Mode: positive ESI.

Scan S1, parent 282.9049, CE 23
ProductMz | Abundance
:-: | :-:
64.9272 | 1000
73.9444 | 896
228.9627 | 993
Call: Likely inorganic or metal-containing ion. A better scan would help confirm this. Confidence 0.78. Elutes at 1402 s.

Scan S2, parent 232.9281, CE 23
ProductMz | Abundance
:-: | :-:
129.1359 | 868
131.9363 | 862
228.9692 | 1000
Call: Likely inorganic or metal-containing ion. A better scan would help confirm this. Confidence 0.78. The spectrum may be mixed. Elutes at 1403 s.

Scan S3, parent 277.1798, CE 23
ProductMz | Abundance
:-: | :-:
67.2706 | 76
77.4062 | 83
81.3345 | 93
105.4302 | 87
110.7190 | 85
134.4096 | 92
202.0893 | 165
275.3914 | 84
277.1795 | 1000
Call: Ion formula probably C17H25O3+. A better scan would help confirm this. Elutes at 1404 s.

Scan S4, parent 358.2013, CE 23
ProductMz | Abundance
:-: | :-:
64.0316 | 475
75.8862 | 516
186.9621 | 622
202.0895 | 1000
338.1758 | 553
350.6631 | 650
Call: Ion formula probably C21H28NO4+. A better scan would help confirm this. Much of the strong signal is not assigned to this ion. Elutes at 1406 s.

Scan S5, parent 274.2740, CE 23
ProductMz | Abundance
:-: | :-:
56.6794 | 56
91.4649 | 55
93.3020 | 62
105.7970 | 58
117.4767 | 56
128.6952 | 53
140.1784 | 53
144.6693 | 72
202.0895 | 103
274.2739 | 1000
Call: Ion formula probably C16H36NO2+. A better scan would help confirm this. Elutes at 1407 s.

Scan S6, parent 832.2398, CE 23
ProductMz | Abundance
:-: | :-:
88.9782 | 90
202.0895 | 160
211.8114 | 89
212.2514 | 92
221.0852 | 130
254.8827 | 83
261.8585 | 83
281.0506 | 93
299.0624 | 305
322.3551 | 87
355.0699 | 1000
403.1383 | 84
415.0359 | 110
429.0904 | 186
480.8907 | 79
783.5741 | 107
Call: Likely siloxane background ion. A better scan would help confirm this. Confidence 0.93. Elutes at 1409 s.

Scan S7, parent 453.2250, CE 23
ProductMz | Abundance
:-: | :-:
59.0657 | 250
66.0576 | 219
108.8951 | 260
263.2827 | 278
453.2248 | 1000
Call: Ion formula probably C25H34NaO6+. A better scan would help confirm this. Much of the strong signal is not assigned to this ion. Elutes at 1410 s.

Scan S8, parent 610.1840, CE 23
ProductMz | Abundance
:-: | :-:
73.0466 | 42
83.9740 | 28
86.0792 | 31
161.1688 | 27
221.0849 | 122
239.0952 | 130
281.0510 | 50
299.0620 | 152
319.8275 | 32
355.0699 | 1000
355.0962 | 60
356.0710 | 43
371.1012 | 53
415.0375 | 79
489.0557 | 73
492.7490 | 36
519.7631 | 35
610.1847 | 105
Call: Likely siloxane background ion. Confidence 0.95. Elutes at 1411 s.

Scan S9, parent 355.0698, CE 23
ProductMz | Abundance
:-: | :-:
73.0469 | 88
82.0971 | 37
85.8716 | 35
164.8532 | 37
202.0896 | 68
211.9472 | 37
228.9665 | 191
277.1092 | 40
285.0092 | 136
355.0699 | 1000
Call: Likely siloxane background ion. A better scan would help confirm this. Confidence 0.93. Elutes at 1412 s.

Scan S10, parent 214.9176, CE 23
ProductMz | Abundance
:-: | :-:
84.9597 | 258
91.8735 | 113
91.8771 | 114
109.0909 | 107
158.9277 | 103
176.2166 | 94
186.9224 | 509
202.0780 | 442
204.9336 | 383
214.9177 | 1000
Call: Likely inorganic or metal-containing ion. A better scan would help confirm this. Confidence 0.78. Elutes at 1414 s.

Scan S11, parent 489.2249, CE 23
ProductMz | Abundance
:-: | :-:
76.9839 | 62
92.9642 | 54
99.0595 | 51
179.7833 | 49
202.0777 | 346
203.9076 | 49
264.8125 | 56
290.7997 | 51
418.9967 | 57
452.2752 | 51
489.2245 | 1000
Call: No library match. Candidate ion formulas, none certain: C28H35F2O3S+ 0.10. Elutes at 1414 s.

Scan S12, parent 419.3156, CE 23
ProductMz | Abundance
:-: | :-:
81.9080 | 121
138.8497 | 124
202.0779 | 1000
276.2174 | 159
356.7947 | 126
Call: Ion formula probably C26H43O4+. The spectrum may be mixed. Elutes at 1414 s.

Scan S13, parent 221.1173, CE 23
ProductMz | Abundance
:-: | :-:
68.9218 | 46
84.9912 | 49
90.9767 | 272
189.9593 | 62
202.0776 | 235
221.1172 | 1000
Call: Ion formula probably C13H17O3+. May be an in-source fragment. Elutes at 1415 s.

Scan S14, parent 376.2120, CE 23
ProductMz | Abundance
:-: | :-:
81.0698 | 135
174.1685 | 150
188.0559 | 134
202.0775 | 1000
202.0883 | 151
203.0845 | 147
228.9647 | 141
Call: Ion formula probably C21H30NO5+. This ion alone may not settle the call. Confidence 0.53. Elutes at 1415 s.
Peak assignments: 81.0698 C6H9+ | 188.0559 C7H10NO5+ | 202.0775 C16H10+• | 203.0845 C16H11+

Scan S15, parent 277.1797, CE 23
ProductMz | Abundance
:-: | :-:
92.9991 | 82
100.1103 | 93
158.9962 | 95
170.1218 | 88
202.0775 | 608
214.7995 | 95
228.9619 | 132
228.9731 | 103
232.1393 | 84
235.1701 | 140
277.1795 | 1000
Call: Ion formula probably C17H25O3+. A better scan would help confirm this. Elutes at 1415 s.

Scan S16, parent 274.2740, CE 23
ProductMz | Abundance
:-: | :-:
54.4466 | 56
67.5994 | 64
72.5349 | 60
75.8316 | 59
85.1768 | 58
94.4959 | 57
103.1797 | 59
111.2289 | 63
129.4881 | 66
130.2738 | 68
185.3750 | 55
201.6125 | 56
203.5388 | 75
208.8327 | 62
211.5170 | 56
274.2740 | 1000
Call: Ion formula probably C16H36NO2+. A better scan would help confirm this. Elutes at 1418 s.

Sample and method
Sample origin: Homo sapiens
Instrument: Thermo Orbitrap Exploris 240
Preparation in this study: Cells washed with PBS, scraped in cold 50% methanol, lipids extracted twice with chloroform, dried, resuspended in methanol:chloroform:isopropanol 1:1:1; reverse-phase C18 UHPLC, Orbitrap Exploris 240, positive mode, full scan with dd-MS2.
Material: cultured fibroblast cells
Treatment: HCMV infection (TB40/E-GFP)
Strain: HFF-hTERT fibroblasts
Time: 48 hours post infection
Run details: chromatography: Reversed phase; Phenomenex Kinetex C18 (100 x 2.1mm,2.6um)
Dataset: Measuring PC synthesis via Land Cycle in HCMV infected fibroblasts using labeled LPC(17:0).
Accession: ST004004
